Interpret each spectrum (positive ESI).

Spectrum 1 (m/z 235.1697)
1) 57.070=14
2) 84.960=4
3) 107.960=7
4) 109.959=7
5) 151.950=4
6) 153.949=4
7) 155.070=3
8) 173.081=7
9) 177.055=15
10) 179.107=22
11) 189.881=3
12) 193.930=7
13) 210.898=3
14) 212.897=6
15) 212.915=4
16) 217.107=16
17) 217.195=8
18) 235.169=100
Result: C15H23O2+; most likely C15H22O2 as [M+H]+. No structure assigned. Eluted at 3.6 min.

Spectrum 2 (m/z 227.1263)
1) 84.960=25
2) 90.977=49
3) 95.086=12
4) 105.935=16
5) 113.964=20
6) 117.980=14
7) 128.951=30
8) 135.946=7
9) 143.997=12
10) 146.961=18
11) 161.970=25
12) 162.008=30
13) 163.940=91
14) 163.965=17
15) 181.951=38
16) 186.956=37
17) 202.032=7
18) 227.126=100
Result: Reads as inorganic or metal-containing ion. Eluted at 3.7 min.

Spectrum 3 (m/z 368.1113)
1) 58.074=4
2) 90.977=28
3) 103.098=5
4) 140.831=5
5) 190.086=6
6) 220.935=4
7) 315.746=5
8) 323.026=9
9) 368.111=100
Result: Composition C18H19NNaO6+; not identified further. This ion alone may not settle the call. Eluted at 3.6 min.

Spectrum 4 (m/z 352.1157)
1) 312.124=1 <C18H18NO4+ (loss of HNaO)>
2) 324.084=1 <C16H15NNaO5+ (loss of C2H4)>
3) 334.105=15 <C18H17NNaO4+ (loss of H2O)>
4) 335.108=3
5) 352.116=100 <precursor>
Result: C18H19NNaO5+; most likely C18H19NO5 as [M+Na]+. No structure assigned. Eluted at 3.7 min.

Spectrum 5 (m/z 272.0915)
1) 84.960=10
2) 160.112=6
3) 172.113=14 <C12H14N+ (loss of C3O4)>
4) 174.900=6
5) 188.107=14 <C12H14NO+ (loss of C3O3)>
6) 192.911=14
7) 200.107=62 <C13H14NO+ (loss of C2O3)>
8) 201.110=8
9) 202.086=8 <C12H12NO2+ (loss of C3H2O2)>
10) 204.102=9
11) 216.103=12 <C13H14NO2+ (loss of C2O2)>
12) 220.906=9
13) 228.102=61 <C14H14NO2+ (loss of CO2)>
14) 229.105=9
15) 244.097=25 <C14H14NO3+ (loss of CO)>
16) 248.901=14
17) 266.910=5
18) 272.091=100 <precursor>
Result: Best ion formula, uncertain: C15H14NO4+. Eluted at 3.6 min.

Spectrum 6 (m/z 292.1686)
1) 58.066=100 <C3H8N+>
2) 292.169=23 <precursor>
Result: C20H22NO+; most likely C20H21NO as [M+H]+. No structure assigned. Eluted at 3.5 min.
Structure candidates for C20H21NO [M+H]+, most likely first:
- Cotriptyline, CN(C)CC(=O)C=C1c2ccccc2CCc2ccccc21, p=31%
- other, p=69%

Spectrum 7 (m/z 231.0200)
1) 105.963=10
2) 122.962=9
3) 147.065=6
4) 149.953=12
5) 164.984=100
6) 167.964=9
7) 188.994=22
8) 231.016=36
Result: Reads as inorganic or metal-containing ion. Eluted at 3.5 min.

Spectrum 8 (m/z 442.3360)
1) 59.050=100 <C3H7O+>
2) 117.091=42 <C6H13O2+>
3) 175.133=15 <C9H19O3+>
4) 232.928=11
5) 338.159=7
Result: Likely PPG (7), CC(O)COC(C)COC(C)COC(C)COC(C)COC(C)COC(C)CO (C21H44O8, [M+NH4]+). Likely class: Organooxygen compounds. Eluted at 3.7 min.
Structure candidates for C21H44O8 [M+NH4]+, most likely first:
- PPG (7), CC(O)COC(C)COC(C)COC(C)COC(C)COC(C)COC(C)CO, p=84%
- CC(O)COCC(C)OCC(C)OCC(C)OCC(C)OCC(C)OCC(C)O, p=3%
- other, p=13%

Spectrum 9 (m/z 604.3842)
1) 73.029=18 <C3H5O2+>
2) 80.055=4
3) 87.044=51 <C4H7O2+>
4) 89.060=19
5) 102.067=5
6) 121.065=18 <C8H9O+>
7) 133.086=12
8) 163.076=11 <C10H11O2+>
9) 177.128=100 <C12H17O+>
10) 178.130=6
11) 207.102=67 <C12H15O3+>
12) 208.105=6
13) 219.138=5 <C14H19O2+>
14) 263.164=87 <C16H23O3+>
15) 264.168=10
Result: Likely Cc1cc(CCC(=O)OCCOCCOCCOC(=O)CCc2cc(C)c(O)c(C(C)(C)C)c2)cc(C(C)(C)C)c1O (C34H50O8, [M+NH4]+). Likely class: Benzene and substituted derivatives. Eluted at 3.6 min.
Structure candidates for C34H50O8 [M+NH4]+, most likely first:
- Cc1cc(CCC(=O)OCCOCCOCCOC(=O)CCc2cc(C)c(O)c(C(C)(C)C)c2)cc(C(C)(C)C)c1O, p=84%
- other, p=16%

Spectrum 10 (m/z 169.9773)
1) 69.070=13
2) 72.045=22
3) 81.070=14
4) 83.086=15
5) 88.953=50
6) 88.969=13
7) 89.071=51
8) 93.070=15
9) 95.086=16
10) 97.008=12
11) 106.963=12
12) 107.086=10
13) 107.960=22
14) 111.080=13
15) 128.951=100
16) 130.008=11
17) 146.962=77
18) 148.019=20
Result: Reads as metal adduct ion. Eluted at 3.6 min.

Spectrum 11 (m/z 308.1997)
1) 58.066=44 <C3H8N+>
2) 59.050=6 <C3H7O+>
3) 84.081=5 <C5H10N+>
4) 112.076=18 <C6H10NO+ (loss of C15H16)>
5) 149.023=4
6) 149.060=12
7) 191.085=6 <C15H11+ (loss of C6H15NO)>
8) 216.094=14
9) 231.116=23 <C18H15+ (loss of C3H11NO)>
10) 276.175=100 <C20H22N+ (loss of CH4O)>
11) 276.202=6
12) 277.178=25
13) 308.200=25 <precursor>
Result: Best ion formula, uncertain: C21H26NO+. Eluted at 3.4 min.
Structure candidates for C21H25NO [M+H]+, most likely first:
- COC1(CCCN(C)C)c2ccccc2C=Cc2ccccc21 (in silico), p=14%
- other, p=86%

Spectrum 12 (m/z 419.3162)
1) 57.070=40 <C4H9+>
2) 71.086=100 <C5H11+>
3) 72.089=4
4) 85.101=52 <C6H13+>
5) 90.977=10
6) 149.023=82 <C8H5O3+>
7) 150.027=5
8) 346.092=9
Result: C26H43O4+; most likely C26H42O4 as [M+H]+. No structure assigned. Likely class: Benzene and substituted derivatives. Eluted at 3.6 min.
Structure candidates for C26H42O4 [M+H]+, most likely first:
- Diisononyl phthalate, CC(C)CCCCCCOC(=O)c1ccccc1C(=O)OCCCCCCC(C)C, p=30%
- Bis(3,5,5-trimethylhexyl) phthalate, CC(CCOC(=O)c1ccccc1C(=O)OCCC(C)CC(C)(C)C)CC(C)(C)C, p=5%
- bis(2,4-dimethylheptyl) benzene-1,2-dicarboxylate, CCCC(C)CC(C)COC(=O)c1ccccc1C(=O)OCC(C)CC(C)CCC, p=3%
- other, p=62%

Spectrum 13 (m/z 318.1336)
1) 200.107=5 <C13H14NO+ (loss of C4H6O4)>
2) 228.102=7 <C14H14NO2+ (loss of C3H6O3)>
3) 272.092=52 <C15H14NO4+ (loss of C2H6O)>
4) 273.095=8
5) 290.102=100 <C15H16NO5+ (loss of C2H4)>
6) 291.105=17
7) 318.134=16 <precursor>
Result: C17H20NO5+; most likely C17H19NO5 as [M+H]+. No structure assigned. Eluted at 3.6 min.

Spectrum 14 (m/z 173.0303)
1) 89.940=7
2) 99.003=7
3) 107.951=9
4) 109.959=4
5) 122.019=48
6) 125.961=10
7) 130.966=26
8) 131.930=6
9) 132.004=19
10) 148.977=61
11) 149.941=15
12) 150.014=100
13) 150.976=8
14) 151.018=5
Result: Reads as inorganic or metal-containing ion. Eluted at 3.4 min.

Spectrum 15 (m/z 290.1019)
1) 84.960=3
2) 90.977=11
3) 200.107=7 <C13H14NO+ (loss of C2H2O4)>
4) 228.102=9 <C14H14NO2+ (loss of CH2O3)>
5) 244.097=4 <C14H14NO3+ (loss of CH2O2)>
6) 248.900=4
7) 267.060=3
8) 272.091=42 <C15H14NO4+ (loss of H2O)>
9) 273.095=9
10) 290.102=100 <precursor>
Result: C15H16NO5+; most likely C15H15NO5 as [M+H]+. No structure assigned. A better scan would help confirm this. Eluted at 3.6 min.

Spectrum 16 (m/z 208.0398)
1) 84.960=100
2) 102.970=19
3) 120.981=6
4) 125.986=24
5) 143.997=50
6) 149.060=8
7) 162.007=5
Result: Likely calcium adduct ion: CaC7H10N3O2+. Eluted at 3.4 min.

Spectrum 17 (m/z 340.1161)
1) 296.125=56 <C16H19NNaO3+ (loss of CO2)>
2) 297.130=12
3) 314.137=8
4) 340.116=100 <precursor>
Result: C17H19NNaO5+; most likely C17H19NO5 as [M+Na]+. No structure assigned. This ion alone may not settle the call. Eluted at 3.6 min.

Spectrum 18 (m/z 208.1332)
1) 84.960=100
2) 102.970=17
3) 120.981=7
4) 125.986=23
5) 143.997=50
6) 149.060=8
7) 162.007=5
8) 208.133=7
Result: Best ion formula, uncertain: C12H18NO2+. Much of the strong signal is not assigned to this ion. Eluted at 3.5 min.

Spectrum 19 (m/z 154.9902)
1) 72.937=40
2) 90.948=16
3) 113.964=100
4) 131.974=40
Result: Reads as inorganic or metal-containing ion. Eluted at 3.6 min.

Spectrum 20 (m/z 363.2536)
1) 57.070=100 <C4H9+>
2) 90.977=5
3) 149.024=96 <C8H5O3+>
4) 150.027=5
5) 272.092=15
6) 290.103=32
7) 291.104=4
Result: Tentatively Diheptyl phthalate, CCCCCCCOC(=O)c1ccccc1C(=O)OCCCCCCC or a related isomer (C22H34O4, [M+H]+). A better scan would help confirm this. Eluted at 3.5 min.
Structure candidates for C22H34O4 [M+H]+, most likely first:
- Diisoheptyl phthalate, CC(C)CCCCOC(=O)c1ccccc1C(=O)OCCCCC(C)C, p=27%
- Diheptyl phthalate, CCCCCCCOC(=O)c1ccccc1C(=O)OCCCCCCC, p=11%
- other, p=62%

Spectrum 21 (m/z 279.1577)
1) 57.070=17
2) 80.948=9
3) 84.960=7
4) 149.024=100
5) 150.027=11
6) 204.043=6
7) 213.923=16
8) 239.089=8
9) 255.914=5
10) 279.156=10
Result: Best ion formula, uncertain: C14H24NaO4+. A better scan would help confirm this. Eluted at 3.5 min.

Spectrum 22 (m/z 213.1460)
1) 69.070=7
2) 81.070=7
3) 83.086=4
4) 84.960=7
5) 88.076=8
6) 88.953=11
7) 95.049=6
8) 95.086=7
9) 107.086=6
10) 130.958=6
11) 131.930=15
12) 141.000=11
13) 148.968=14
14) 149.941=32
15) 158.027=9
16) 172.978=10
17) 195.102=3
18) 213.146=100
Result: Composition C10H22NaO3+; not identified further. This ion alone may not settle the call. Eluted at 3.5 min.

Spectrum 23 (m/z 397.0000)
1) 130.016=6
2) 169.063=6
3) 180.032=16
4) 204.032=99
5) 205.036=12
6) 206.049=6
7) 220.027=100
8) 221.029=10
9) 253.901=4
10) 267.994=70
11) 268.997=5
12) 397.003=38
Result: Formula candidates: C11H13N2O10S2+ (86% of fragment height). Eluted at 3.6 min.

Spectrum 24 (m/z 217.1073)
1) 55.055=11 <C4H7+ (loss of C6H10O5)>
2) 69.070=8 <C5H9+ (loss of C5H8O5)>
3) 83.049=12 <C5H7O+ (loss of C5H10O4)>
4) 83.086=8 <C6H11+ (loss of C4H6O5)>
5) 89.060=17 <C4H9O2+ (loss of C6H8O3)>
6) 101.060=12 <C5H9O2+ (loss of C5H8O3)>
7) 111.044=53 <C6H7O2+ (loss of C4H10O3)>
8) 129.055=16 <C6H9O3+ (loss of C4H8O2)>
9) 129.070=17
10) 155.070=88 <C8H11O3+ (loss of C2H6O2)>
11) 157.026=11
12) 163.148=11
13) 173.081=85 <C8H13O4+ (loss of C2H4O)>
14) 174.084=7
15) 176.972=10
16) 194.943=7
17) 199.097=13 <C10H15O4+ (loss of H2O)>
18) 217.107=100 <precursor>
Result: C10H17O5+; most likely C10H16O5 as [M+H]+. No structure assigned. Eluted at 3.5 min.
Structure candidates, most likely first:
- Lactone G (AA-DEG), O=C1CCCCC(=O)OCCOCCO1 as [M+H]+, p=30%
- bis(2-hydroxyethyl) hexanedioate, O=C(CCCCC(=O)OCCO)OCCO as [M+H-H2O]+, p=10%
- 6-[2-(2-hydroxyethoxy)ethoxy]-6-oxohexanoic acid, O=C(O)CCCCC(=O)OCCOCCO as [M+H-H2O]+, p=9%
- other, p=51%

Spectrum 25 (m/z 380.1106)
1) 284.091=6
2) 312.122=100
3) 313.126=23
4) 334.105=70 <C18H17NNaO4+ (loss of CH2O2)>
5) 335.108=17
Result: C19H19NNaO6+; most likely C19H19NO6 as [M+Na]+. No structure assigned. This ion alone may not settle the call. Eluted at 3.7 min.

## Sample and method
Mass spectrometer: Q Exactive
Run type: standard
Material: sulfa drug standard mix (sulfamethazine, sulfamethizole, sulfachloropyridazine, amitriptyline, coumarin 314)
Title: ONR RatStudy
Keywords: Sleep Deprivation
